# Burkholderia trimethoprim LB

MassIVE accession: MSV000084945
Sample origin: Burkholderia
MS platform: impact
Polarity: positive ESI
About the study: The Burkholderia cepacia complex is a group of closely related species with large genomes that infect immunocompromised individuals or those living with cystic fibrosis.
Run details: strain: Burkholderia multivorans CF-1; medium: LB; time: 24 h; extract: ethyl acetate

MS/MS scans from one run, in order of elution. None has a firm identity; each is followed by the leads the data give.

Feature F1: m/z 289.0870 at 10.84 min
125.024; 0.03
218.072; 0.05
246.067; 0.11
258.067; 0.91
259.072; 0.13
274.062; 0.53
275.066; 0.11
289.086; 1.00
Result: Tentative composition C19H13O3+.

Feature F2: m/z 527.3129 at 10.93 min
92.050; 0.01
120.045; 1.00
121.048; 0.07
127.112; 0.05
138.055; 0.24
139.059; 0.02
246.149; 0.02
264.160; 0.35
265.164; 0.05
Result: Tentative composition C30H43N2O6+.
Ranked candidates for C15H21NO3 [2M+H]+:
0.26 N-octanoylanthranilic acid, CCCCCCCC(=O)Nc1ccccc1C(=O)O
0.05 octanoyl 2-aminobenzoate, CCCCCCCC(=O)OC(=O)c1ccccc1N
0.69 none of these
Fragment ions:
120.045 C7H6NO+
127.112 C8H15O+
138.055 C7H8NO2+
264.160 C15H22NO3+

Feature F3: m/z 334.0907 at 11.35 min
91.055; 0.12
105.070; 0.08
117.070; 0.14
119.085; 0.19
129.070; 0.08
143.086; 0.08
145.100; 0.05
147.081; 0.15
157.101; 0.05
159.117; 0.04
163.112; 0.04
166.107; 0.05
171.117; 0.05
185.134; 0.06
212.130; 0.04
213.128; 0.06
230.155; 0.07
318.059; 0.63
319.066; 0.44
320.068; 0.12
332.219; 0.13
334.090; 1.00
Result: Tentative composition C20H16NO2S+.
Fragment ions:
91.055 C7H7+
105.070 C8H9+
117.070 C9H9+
129.070 C10H9+
143.086 C11H11+
147.081 C10H11O+
318.059 C19H12NO2S+ (loss of CH4)
334.090 C20H16NO2S+ (precursor)

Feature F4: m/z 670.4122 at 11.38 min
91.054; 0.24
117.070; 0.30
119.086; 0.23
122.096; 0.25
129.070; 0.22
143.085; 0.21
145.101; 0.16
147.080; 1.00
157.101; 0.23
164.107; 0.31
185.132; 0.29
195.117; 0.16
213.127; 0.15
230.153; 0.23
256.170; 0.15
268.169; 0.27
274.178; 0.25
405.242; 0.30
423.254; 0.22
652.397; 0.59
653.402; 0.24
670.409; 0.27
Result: Tentative formulas, best first: C35H61NO9P+ (100% of fragment height); C42H56NO6+ (95% of fragment height). Mass differences fit H2O to 652.397.

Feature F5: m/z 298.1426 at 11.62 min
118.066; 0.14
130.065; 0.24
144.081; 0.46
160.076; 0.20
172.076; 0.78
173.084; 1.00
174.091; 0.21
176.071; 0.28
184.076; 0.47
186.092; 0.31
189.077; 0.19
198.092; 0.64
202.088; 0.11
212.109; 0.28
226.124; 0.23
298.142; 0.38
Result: Tentative formulas, best first: C18H20NO3+ (100% of fragment height).

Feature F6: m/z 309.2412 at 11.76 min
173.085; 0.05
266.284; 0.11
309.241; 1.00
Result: Tentative composition C19H33O3+. This ion alone may not settle the call.

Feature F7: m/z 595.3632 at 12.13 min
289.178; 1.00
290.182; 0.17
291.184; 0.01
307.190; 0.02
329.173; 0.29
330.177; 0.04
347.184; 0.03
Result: Ion C34H52NaO7+, likely [M+Na]+ of C34H52O7; structure open.
Ranked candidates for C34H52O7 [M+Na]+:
0.12 CCCC(O)CCCCCCCc1cc(O)cc(O)c1C(=O)OC(CCC)CCCCCCc1cc(O)cc(O)c1 (in silico)
0.88 none of these
Fragment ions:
289.178 C16H26NaO3+

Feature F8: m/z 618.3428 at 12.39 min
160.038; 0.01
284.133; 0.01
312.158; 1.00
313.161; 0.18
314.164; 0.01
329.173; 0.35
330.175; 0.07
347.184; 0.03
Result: Tentative formulas, best first: C30H53NO10P+ (100% of fragment height).
